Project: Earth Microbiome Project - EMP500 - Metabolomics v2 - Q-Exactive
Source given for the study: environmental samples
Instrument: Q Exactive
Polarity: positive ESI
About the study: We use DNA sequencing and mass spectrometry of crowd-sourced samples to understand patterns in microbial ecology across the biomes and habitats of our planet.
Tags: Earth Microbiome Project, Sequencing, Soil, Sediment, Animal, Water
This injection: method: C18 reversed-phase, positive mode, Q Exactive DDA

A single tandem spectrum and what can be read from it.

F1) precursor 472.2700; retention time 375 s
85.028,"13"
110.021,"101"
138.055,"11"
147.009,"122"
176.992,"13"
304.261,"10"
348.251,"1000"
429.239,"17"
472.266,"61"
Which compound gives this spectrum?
Best ion formula, uncertain: C22H43NNaO6S+. Another ion of the same compound would help confirm this.
Annotated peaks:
  472.266 = precursor
  348.251 = C19H35NNaO3+
  147.009 = C3H8NaO3S+
  110.021 = C3H5NNaO2+
